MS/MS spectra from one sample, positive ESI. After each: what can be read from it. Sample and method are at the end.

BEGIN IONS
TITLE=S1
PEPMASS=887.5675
473.2384 100 C24H33N4O6+
515.2422 416
516.2508 142
547.2638 87
549.2504 108 C33H33N4O4+
575.2643 999 C35H35N4O4+
576.2634 298 C36H36N2O5+•
593.2754 100 C35H37N4O5+
608.2592 147 C35H36N4O6+•
609.2762 216
610.2723 100
869.5561 165 C55H73N4O5+ (loss of H2O)
870.5513 166
887.5690 775 C55H75N4O6+ precursor
END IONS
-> Best ion formula, uncertain: C55H75N4O6+. The call may need more than this one scan. Retention time: 10.7 min.

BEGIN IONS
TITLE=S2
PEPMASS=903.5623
460.2270 132 C32H30NO2+
492.2528 178 C33H34NO3+
505.2230 86
519.2399 204
520.2467 705
521.2482 244
548.2796 151 C36H38NO4+
606.2832 589 C38H40NO6+
607.2866 227
635.2895 88 C37H39N4O6+
885.5542 146 C55H73N4O6+ (loss of H2O)
886.5590 188 C55H74N4O6+•
887.5660 94
903.5620 999 C55H75N4O7+ precursor
END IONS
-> Best ion formula, uncertain: C55H75N4O7+. The call may need more than this one scan. Retention time: 10.7 min.

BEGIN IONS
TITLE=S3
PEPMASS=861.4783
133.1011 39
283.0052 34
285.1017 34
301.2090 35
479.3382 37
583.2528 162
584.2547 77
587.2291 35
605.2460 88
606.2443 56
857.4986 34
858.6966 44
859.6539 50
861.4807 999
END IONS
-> By mass alone: 133.1011 C10H13+. Retention time: 10.8 min.

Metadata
Organism: Acer (maple)
Mass spectrometer: maXis
Extract: DCM:MeOH 2:1
Method: maXis Q-TOF, C18, positive ESI
Material: maple leaves
Project: 3DAtta texana fungus garden
